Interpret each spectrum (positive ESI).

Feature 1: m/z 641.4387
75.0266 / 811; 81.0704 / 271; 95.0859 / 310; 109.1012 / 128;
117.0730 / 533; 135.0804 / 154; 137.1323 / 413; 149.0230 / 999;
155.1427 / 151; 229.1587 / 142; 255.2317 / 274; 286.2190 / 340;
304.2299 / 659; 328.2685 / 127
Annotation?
Ion formula probably C33H59N4O8+. The selected precursor is its M+2 isotope peak. It comes off at 624 s.

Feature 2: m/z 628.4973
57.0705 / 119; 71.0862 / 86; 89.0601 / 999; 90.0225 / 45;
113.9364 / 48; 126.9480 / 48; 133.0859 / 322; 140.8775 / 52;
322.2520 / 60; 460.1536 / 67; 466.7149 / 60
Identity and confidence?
Tentatively CCCCCCCCCCCCCCOCCOCCOCCOCCOCCOCCOCCOCCOCCO or a related isomer (C32H66O10, [M+NH4]+). Likely class: Organooxygen compounds. This scan alone may not settle the call. It comes off at 653 s.
Fragment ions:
- 57.0705 = C4H9+
- 71.0862 = C5H11+
- 89.0601 = C4H9O2+
- 133.0859 = C6H13O3+
- 322.2520 = C23H32N+
Candidates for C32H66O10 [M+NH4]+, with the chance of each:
- CCCCCCCCCCCCCCOCCOCCOCCOCCOCCOCCOCCOCCOCCO: 55%
- other: 45%

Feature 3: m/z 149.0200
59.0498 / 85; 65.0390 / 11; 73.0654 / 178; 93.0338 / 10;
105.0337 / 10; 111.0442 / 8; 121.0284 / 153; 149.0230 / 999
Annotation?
Ion formula C8H5O3+; adduct and structure open. It comes off at 699 s.

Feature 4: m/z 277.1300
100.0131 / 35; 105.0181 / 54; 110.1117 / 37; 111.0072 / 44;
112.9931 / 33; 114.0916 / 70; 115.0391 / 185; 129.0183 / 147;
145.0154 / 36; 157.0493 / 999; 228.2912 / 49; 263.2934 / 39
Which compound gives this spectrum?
Small ions: 115.0391 C5H7O3+, 114.0916 C6H12NO+. It comes off at 763 s.

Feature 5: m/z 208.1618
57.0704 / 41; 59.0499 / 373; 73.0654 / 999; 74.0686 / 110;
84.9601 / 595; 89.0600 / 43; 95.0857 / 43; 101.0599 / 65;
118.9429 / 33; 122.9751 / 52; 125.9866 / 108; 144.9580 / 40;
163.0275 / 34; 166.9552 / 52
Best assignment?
C10H23O4+; most likely C10H22O4 as [M+H]+. No structure assigned. Likely class: Organooxygen compounds. The selected precursor is its M+1 isotope peak. It comes off at 900 s.

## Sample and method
The study covers: Bacteria, Fungi
Instrument: Q Exactive Plus
Material: building material coupon swab
Setting: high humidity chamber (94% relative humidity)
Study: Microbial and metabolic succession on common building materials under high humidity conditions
